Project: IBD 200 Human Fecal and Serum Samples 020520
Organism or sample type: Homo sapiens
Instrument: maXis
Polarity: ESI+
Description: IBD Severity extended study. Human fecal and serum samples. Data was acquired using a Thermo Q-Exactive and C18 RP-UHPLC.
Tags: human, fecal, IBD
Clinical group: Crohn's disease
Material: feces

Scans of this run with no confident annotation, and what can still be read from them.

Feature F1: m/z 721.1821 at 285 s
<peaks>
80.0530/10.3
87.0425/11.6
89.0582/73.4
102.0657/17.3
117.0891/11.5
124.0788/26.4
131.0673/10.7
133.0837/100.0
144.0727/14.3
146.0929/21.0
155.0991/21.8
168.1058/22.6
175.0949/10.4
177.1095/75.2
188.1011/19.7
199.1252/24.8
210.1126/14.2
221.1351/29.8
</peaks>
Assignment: Fragments with one fitting formula: 89.0582 C4H9O2+, 87.0425 C4H7O2+. Commonly read as 89.0582 (polyethylene glycol unit), though other structures fit.

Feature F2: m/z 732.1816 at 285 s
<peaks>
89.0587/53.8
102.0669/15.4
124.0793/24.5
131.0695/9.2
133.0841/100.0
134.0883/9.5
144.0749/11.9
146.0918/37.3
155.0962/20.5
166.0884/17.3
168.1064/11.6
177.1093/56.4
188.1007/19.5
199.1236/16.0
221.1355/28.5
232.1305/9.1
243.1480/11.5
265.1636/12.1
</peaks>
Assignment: Fragments with one fitting formula: 131.0695 C6H11O3+, 89.0587 C4H9O2+. Commonly read as 89.0587 (polyethylene glycol unit), though other structures fit.

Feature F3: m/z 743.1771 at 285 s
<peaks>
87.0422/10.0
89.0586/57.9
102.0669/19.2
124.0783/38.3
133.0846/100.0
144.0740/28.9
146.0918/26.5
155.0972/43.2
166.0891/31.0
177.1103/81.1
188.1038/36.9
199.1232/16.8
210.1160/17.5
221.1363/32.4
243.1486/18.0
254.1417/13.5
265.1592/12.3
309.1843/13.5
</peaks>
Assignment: Fragments with one fitting formula: 144.0740 C5H10N3O2+, 89.0586 C4H9O2+, 87.0422 C4H7O2+. Commonly read as 89.0586 (polyethylene glycol unit), though other structures fit.

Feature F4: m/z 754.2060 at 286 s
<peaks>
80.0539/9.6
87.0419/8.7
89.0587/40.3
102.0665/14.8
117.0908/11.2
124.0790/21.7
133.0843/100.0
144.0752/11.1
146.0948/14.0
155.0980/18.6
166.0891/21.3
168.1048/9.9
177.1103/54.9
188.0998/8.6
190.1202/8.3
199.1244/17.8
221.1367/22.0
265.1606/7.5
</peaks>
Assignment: Fragments with one fitting formula: 146.0948 C10H12N+, 117.0908 C6H13O2+, 89.0587 C4H9O2+, 87.0419 C4H7O2+. Commonly read as 89.0587 (polyethylene glycol unit), though other structures fit.

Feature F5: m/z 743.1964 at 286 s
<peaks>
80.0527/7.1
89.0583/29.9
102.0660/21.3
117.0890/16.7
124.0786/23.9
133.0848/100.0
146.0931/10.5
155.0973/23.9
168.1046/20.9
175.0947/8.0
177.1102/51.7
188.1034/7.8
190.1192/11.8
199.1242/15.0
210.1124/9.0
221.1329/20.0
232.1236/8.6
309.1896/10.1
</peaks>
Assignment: Fragments with one fitting formula: 89.0583 C4H9O2+. Commonly read as 89.0583 (polyethylene glycol unit), though other structures fit.

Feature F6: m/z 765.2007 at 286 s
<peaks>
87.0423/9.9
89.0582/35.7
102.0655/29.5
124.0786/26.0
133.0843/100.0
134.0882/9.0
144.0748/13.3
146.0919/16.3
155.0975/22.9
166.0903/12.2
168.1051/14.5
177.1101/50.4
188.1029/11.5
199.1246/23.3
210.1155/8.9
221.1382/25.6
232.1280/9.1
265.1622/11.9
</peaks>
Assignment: Fragments with one fitting formula: 89.0582 C4H9O2+, 87.0423 C4H7O2+. Commonly read as 89.0582 (polyethylene glycol unit), though other structures fit.

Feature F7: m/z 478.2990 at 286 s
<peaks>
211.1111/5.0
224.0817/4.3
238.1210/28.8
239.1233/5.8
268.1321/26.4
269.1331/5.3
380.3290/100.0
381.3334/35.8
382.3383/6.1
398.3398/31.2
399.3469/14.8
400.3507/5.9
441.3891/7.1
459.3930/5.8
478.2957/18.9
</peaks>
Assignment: Tentative composition C27H44NO4S+. Estimated probability 0.63.
Peaks: 211.1111 C12H19OS+ | 238.1210 C16H16NO+ | 268.1321 C14H22NO2S+ | 380.3290 C27H42N+ loss of H2O4S | 398.3398 C27H44NO+ loss of SO3 | 478.2957 C27H44NO4S+ (precursor)

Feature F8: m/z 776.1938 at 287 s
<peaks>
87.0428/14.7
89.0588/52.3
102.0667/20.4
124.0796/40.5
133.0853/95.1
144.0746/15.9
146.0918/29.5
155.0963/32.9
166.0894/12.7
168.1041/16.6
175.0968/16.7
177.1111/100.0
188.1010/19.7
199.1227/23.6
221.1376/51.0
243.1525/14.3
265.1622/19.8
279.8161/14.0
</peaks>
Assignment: Fragments with one fitting formula: 89.0588 C4H9O2+, 87.0428 C4H7O2+. Commonly read as 89.0588 (polyethylene glycol unit), though other structures fit.

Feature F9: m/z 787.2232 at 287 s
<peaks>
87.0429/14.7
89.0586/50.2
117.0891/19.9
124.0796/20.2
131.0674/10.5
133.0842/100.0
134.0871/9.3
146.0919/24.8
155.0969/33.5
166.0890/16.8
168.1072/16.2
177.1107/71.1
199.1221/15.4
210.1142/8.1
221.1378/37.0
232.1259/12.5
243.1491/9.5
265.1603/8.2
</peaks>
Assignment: Fragments with one fitting formula: 89.0586 C4H9O2+, 87.0429 C4H7O2+. Commonly read as 89.0586 (polyethylene glycol unit), though other structures fit.

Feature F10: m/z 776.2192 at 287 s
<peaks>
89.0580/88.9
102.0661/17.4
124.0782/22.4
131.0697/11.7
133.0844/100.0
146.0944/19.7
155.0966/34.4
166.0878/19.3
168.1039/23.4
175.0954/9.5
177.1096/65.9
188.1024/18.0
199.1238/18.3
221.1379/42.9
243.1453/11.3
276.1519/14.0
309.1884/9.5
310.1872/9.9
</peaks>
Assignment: Fragments with one fitting formula: 146.0944 C10H12N+, 89.0580 C4H9O2+. Commonly read as 89.0580 (polyethylene glycol unit), though other structures fit.

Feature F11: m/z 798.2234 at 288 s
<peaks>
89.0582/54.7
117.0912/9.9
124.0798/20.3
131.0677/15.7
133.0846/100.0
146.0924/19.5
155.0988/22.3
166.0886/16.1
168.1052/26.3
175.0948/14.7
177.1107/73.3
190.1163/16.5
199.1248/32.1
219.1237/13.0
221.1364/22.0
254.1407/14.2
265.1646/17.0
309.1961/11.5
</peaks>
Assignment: Fragments with one fitting formula: 89.0582 C4H9O2+. Commonly read as 89.0582 (polyethylene glycol unit), though other structures fit.

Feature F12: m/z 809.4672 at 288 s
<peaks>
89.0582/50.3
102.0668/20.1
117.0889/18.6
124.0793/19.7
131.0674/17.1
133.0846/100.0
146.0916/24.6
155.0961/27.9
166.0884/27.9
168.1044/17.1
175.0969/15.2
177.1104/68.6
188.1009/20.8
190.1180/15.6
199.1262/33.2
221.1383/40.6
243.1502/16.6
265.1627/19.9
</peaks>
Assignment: Fragments with one fitting formula: 89.0582 C4H9O2+. Commonly read as 89.0582 (polyethylene glycol unit), though other structures fit.

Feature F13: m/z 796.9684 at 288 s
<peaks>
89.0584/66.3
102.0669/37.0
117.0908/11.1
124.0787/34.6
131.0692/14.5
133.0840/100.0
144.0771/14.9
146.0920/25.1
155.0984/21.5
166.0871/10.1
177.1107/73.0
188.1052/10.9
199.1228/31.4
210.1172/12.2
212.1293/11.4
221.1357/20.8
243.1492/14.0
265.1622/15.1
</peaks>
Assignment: Fragments with one fitting formula: 117.0908 C6H13O2+, 89.0584 C4H9O2+. Commonly read as 89.0584 (polyethylene glycol unit), though other structures fit.

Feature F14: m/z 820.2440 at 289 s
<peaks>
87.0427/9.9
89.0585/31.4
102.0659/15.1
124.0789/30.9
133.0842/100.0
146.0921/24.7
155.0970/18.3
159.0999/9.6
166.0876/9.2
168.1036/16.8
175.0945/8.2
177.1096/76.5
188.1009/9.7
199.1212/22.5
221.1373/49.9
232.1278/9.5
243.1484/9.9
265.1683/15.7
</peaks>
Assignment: Fragments with one fitting formula: 89.0585 C4H9O2+, 87.0427 C4H7O2+. Commonly read as 89.0585 (polyethylene glycol unit), though other structures fit.

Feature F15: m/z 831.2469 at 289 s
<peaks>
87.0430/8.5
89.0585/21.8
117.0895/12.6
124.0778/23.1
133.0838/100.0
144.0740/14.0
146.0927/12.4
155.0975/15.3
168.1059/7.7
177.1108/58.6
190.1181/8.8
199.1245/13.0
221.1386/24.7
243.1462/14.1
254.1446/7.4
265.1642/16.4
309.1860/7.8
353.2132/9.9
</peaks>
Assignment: Fragments with one fitting formula: 144.0740 C5H10N3O2+, 89.0585 C4H9O2+, 87.0430 C4H7O2+. Commonly read as 89.0585 (polyethylene glycol unit), though other structures fit.

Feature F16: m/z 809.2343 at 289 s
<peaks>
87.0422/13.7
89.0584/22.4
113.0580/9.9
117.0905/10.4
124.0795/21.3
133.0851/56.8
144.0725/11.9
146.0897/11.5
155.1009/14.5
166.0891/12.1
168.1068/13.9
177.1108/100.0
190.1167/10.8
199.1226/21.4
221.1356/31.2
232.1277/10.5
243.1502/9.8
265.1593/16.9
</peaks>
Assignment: Fragments with one fitting formula: 146.0897 C5H12N3O2+, 133.0851 C6H13O3+, 117.0905 C6H13O2+, 89.0584 C4H9O2+, 87.0422 C4H7O2+. Commonly read as 133.0851 (polyethylene glycol unit), 89.0584 (polyethylene glycol unit), though other structures fit.

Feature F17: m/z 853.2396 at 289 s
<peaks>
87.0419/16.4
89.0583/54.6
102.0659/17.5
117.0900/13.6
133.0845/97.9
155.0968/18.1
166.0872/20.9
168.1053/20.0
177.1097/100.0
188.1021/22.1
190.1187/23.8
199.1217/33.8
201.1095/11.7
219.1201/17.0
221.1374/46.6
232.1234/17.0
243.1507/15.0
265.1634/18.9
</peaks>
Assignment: Fragments with one fitting formula: 89.0583 C4H9O2+, 87.0419 C4H7O2+. Commonly read as 89.0583 (polyethylene glycol unit), though other structures fit.

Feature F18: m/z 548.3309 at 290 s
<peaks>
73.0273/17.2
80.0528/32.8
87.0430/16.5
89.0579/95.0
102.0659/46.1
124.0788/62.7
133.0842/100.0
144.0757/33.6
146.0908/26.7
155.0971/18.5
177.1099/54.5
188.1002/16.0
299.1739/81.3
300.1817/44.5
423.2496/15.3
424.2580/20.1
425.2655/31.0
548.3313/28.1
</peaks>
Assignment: Tentative composition C32H43N4O4+. The selected precursor is its M+1 isotope peak. Estimated probability 0.65.

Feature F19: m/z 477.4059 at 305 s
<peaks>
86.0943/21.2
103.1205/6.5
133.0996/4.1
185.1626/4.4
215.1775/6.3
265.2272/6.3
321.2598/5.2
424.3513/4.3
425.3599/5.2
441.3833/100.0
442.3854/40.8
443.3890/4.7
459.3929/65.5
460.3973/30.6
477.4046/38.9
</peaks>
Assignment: C29H53N2O3+; most likely C29H52N2O3 as [M+H]+. No structure assigned.

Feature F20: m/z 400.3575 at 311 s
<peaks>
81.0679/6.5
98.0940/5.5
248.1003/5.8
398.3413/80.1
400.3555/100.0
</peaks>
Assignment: Tentative composition C27H46NO+. This scan alone may not settle the call.

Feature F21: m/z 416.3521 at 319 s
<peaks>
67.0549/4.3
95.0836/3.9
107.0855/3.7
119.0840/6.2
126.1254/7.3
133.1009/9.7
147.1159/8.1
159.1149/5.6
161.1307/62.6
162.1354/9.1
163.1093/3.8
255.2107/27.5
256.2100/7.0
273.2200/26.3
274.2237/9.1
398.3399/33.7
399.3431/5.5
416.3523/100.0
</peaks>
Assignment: Losses from the precursor: H2O to 398.3399. Fragments with one fitting formula: 161.1307 C12H17+, 159.1149 C12H15+, 147.1159 C11H15+, 133.1009 C10H13+, 126.1254 C8H16N+, 119.0840 C9H11+, 107.0855 C8H11+.

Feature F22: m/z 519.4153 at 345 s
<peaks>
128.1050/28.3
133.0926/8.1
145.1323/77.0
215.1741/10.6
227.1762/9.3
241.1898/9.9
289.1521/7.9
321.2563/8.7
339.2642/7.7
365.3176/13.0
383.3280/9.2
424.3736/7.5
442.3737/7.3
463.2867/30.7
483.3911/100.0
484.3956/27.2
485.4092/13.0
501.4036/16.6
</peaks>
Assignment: C31H55N2O4+; most likely C31H54N2O4 as [M+H]+. No structure assigned. Estimated probability 0.86.
Chance of each structure for C31H54N2O4 [M+H]+: CC(=O)NCCCCCNC(=O)CCC(C)C1CCC2C3CCC4CC(O)CCC4(C)C3CC(O)C12C (in silico) 0.20 | CC(=O)NCCCCCNC(=O)CCC(C)C1CCC2C3CC(O)C4CC(O)CCC4(C)C3CCC12C (in silico) 0.04 | something else 0.76
Peaks: 128.1050 C7H14NO+ | 145.1323 C7H17N2O+ | 215.1741 C11H23N2O2+ | 227.1762 C17H23+ | 241.1898 C13H25N2O2+ | 383.3280 C27H43O+ | 424.3736 C26H50NO3+ loss of C5H5NO | 483.3911 C31H51N2O2+ loss of 2 H2O

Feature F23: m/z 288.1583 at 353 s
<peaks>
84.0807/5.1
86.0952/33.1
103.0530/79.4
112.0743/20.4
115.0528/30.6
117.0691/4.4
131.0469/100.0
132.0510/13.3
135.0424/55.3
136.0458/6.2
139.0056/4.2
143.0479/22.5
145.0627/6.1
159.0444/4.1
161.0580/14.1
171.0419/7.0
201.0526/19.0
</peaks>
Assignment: C17H22NO3+; most likely C17H21NO3 as [M+H]+. No structure assigned. Likely class: Benzodioxoles. Estimated probability 0.81.
Chance of each structure for C17H21NO3 [M+H]+: 5-(1,3-benzodioxol-5-yl)-1-piperidin-1-ylpent-4-en-1-one, O=C(CCC=Cc1ccc2c(c1)OCO2)N1CCCCC1 (in silico) 0.15 | something else 0.85
Peaks: 84.0807 C5H10N+ | 86.0952 C5H12N+ | 103.0530 C8H7+ | 112.0743 C6H10NO+ | 115.0528 C9H7+ | 117.0691 C9H9+ | 131.0469 C9H7O+ | 135.0424 C8H7O2+ | 143.0479 C10H7O+ | 145.0627 C10H9O+ | 161.0580 C10H9O2+ | 171.0419 C11H7O2+ | 201.0526 C12H9O3+ loss of C5H13N

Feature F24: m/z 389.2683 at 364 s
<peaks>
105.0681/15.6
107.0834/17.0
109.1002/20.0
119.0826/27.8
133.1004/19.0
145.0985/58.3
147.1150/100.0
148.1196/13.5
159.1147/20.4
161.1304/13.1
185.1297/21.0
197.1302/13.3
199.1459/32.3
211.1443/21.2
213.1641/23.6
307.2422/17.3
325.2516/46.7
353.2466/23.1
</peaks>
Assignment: Tentatively 3,12-Diketocholanic acid, CC(CCC(=O)O)C1CCC2C3CCC4CC(=O)CCC4(C)C3CC(=O)C12C (C24H36O4, [M+H]+). Estimated probability 0.66.
Chance of each structure for C24H36O4 [M+H]+: 3,12-Diketocholanic acid, CC(CCC(=O)O)C1CCC2C3CCC4CC(=O)CCC4(C)C3CC(=O)C12C 0.66 | 7,12-Dioxo-5beta-cholan-24-oic acid, CC(CCC(=O)O)C1CCC2C3C(=O)CC4CCCCC4(C)C3CC(=O)C12C 0.03 | something else 0.31
Peaks: 105.0681 C8H9+ | 107.0834 C8H11+ | 109.1002 C8H13+ | 133.1004 C10H13+ | 145.0985 C11H13+ | 147.1150 C11H15+ | 159.1147 C12H15+ | 161.1304 C12H17+ | 185.1297 C14H17+ | 197.1302 C15H17+ | 199.1459 C15H19+ | 211.1443 C16H19+

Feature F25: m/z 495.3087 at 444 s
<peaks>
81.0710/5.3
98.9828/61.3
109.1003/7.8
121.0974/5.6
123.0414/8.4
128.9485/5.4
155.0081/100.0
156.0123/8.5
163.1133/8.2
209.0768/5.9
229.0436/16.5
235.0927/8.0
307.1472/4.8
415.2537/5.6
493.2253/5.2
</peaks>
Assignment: C24H48O8P+; most likely C24H47O8P as [M+H]+. No structure assigned. Likely class: Glycerophospholipids. Estimated probability 0.94.
Peaks: 98.9828 H4O4P+ | 109.1003 C8H13+ | 123.0414 C7H7O2+ | 155.0081 C3H8O5P+ | 209.0768 C11H13O4+ | 229.0436 C6H14O7P+ | 235.0927 C13H15O4+ | 415.2537 C22H40O5P+ loss of C2H8O3
